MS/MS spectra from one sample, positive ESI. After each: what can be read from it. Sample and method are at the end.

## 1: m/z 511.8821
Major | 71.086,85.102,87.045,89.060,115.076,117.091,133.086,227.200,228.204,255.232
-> Low-mass fragments fit 117.091 C6H13O2+, 115.076 C6H11O2+, 89.060 C4H9O2+, 87.045 C4H7O2+, 85.102 C6H13+, 71.086 C5H11+. Often a marker: 89.060 (polyethylene glycol unit); isomers are possible. tR 27.7 min.

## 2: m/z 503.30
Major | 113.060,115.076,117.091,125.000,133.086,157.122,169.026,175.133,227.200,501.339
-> Low-mass fragments fit 117.091 C6H13O2+, 115.076 C6H11O2+, 113.060 C6H9O2+. tR 27.7 min.

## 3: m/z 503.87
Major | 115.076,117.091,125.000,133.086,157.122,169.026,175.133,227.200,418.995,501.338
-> Low-mass fragments fit 117.091 C6H13O2+, 115.076 C6H11O2+. tR 27.7 min.

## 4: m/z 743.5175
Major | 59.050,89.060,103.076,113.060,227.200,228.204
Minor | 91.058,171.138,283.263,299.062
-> Low-mass fragments fit 113.060 C6H9O2+, 103.076 C5H11O2+, 89.060 C4H9O2+, 59.050 C3H7O+. tR 27.7 min.

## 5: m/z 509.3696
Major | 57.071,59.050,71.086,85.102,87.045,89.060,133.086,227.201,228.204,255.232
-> Low-mass fragments fit 89.060 C4H9O2+, 87.045 C4H7O2+, 85.102 C6H13+, 71.086 C5H11+, 59.050 C3H7O+. Often a marker: 89.060 (polyethylene glycol unit); isomers are possible. tR 27.7 min.

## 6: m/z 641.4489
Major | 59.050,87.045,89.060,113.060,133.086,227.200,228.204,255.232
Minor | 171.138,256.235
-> Low-mass fragments fit 113.060 C6H9O2+, 89.060 C4H9O2+, 87.045 C4H7O2+, 59.050 C3H7O+. Often a marker: 89.060 (polyethylene glycol unit); isomers are possible. tR 27.7 min.

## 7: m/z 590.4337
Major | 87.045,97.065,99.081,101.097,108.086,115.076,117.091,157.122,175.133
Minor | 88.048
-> Low-mass fragments fit 117.091 C6H13O2+, 115.076 C6H11O2+, 101.097 C6H13O+, 99.081 C6H11O+, 97.065 C6H9O+, 87.045 C4H7O2+. tR 27.7 min.

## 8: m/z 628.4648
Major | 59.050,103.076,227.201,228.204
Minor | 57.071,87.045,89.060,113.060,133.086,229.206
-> Low-mass fragments fit 103.076 C5H11O2+, 89.060 C4H9O2+, 59.050 C3H7O+. tR 27.7 min.

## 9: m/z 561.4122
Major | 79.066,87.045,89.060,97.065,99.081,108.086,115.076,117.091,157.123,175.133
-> Low-mass fragments fit 157.123 C9H17O2+, 117.091 C6H13O2+, 115.076 C6H11O2+, 99.081 C6H11O+, 97.065 C6H9O+, 89.060 C4H9O2+, 87.045 C4H7O2+. tR 27.7 min.

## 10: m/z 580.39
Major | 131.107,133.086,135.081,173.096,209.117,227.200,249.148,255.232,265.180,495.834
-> Low-mass fragments fit 131.107 C7H15O2+. tR 27.7 min.

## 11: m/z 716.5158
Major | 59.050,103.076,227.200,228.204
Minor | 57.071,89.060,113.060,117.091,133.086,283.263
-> Low-mass fragments fit 103.076 C5H11O2+, 89.060 C4H9O2+, 59.050 C3H7O+. tR 27.7 min.

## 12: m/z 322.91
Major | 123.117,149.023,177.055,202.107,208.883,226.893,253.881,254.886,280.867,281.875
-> Not annotated. tR 27.7 min.

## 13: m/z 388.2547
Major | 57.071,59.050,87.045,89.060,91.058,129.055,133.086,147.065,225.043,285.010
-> Low-mass fragments fit 129.055 C6H9O3+, 89.060 C4H9O2+, 87.045 C4H7O2+. Often a marker: 89.060 (polyethylene glycol unit); isomers are possible. tR 27.8 min.

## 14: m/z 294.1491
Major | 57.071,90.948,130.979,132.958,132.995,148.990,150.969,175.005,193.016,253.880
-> Unassigned. tR 27.8 min.

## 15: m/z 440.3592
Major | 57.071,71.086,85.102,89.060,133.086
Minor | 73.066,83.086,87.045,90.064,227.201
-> Low-mass fragments fit 89.060 C4H9O2+, 85.102 C6H13+, 73.066 C4H9O+, 71.086 C5H11+. Often a marker: 89.060 (polyethylene glycol unit); isomers are possible. tR 27.8 min.

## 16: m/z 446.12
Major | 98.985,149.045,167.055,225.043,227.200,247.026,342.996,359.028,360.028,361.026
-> Reads as siloxane background ion. Estimated probability 0.95. tR 27.8 min.

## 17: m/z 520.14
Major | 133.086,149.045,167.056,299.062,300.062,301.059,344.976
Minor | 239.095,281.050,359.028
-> Reads as siloxane background ion. Estimated probability 0.95. tR 27.8 min.

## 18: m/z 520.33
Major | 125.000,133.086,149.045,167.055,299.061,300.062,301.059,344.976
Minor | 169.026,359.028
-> Reads as siloxane background ion. Estimated probability 0.95. tR 27.8 min.

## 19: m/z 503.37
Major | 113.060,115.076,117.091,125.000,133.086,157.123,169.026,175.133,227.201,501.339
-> Low-mass fragments fit 157.123 C9H17O2+, 117.091 C6H13O2+, 115.076 C6H11O2+, 113.060 C6H9O2+. tR 27.8 min.

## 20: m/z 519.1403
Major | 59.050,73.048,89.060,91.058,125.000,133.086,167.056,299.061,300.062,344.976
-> Reads as siloxane background ion. Estimated probability 0.95. tR 27.8 min.

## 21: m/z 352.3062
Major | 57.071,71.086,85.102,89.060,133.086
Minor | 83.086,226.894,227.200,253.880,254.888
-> Low-mass fragments fit 89.060 C4H9O2+, 85.102 C6H13+, 83.086 C6H11+, 71.086 C5H11+. Often a marker: 89.060 (polyethylene glycol unit); isomers are possible. tR 27.8 min.

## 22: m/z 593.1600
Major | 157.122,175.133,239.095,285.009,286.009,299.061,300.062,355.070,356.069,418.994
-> Reads as siloxane background ion. Estimated probability 0.95. tR 27.8 min.

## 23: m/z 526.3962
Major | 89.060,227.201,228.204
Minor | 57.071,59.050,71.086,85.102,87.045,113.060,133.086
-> Low-mass fragments fit 89.060 C4H9O2+. Often a marker: 89.060 (polyethylene glycol unit); isomers are possible. tR 27.8 min.

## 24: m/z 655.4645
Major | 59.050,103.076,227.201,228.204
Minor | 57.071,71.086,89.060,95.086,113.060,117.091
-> Low-mass fragments fit 103.076 C5H11O2+, 89.060 C4H9O2+, 59.050 C3H7O+. tR 27.8 min.

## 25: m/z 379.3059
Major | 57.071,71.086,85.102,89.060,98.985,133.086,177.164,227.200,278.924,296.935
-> Low-mass fragments fit 89.060 C4H9O2+, 85.102 C6H13+, 71.086 C5H11+. Often a marker: 89.060 (polyethylene glycol unit); isomers are possible. tR 27.8 min.

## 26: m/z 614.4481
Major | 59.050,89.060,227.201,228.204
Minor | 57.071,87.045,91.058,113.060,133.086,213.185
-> Low-mass fragments fit 89.060 C4H9O2+, 87.045 C4H7O2+, 59.050 C3H7O+. Often a marker: 89.060 (polyethylene glycol unit); isomers are possible. tR 27.8 min.

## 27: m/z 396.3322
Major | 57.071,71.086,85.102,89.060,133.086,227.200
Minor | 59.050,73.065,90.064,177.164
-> Low-mass fragments fit 89.060 C4H9O2+, 85.102 C6H13+, 73.065 C4H9O+, 71.086 C5H11+, 59.050 C3H7O+. Often a marker: 89.060 (polyethylene glycol unit); isomers are possible. tR 27.8 min.

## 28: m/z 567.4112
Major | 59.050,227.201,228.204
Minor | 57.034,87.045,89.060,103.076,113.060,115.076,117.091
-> Low-mass fragments fit 103.076 C5H11O2+, 89.060 C4H9O2+, 87.045 C4H7O2+, 59.050 C3H7O+. tR 27.8 min.

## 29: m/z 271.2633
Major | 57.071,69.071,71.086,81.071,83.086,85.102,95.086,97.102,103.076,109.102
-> Low-mass fragments fit 103.076 C5H11O2+, 97.102 C7H13+, 85.102 C6H13+, 83.086 C6H11+, 71.086 C5H11+, 69.071 C5H9+. tR 27.8 min.

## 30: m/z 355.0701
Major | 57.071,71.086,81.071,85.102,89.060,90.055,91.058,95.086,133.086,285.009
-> Low-mass fragments fit 95.086 C7H11+, 90.055 C3H8NO2+, 89.060 C4H9O2+, 85.102 C6H13+, 81.071 C6H9+, 71.086 C5H11+. Often a marker: 89.060 (polyethylene glycol unit); isomers are possible. tR 27.8 min.

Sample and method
Source: Theonella swinhoei
Mass spectrometer: Q Exactive
Study design: Extracts of whole Theonella swinhoei (yellow chemotype) sponge were compared with two Entotheonella-enriched cell fractions obtained by differential centrifugation. The aim is to link the sponge's polyketides and modified peptides to the Entotheonella symbiont.
Strain: yellow chemotype
Material: whole sponge
Study: Theonella swinhoei (yellow chemotype) and Entotheonella enriched cell fractions
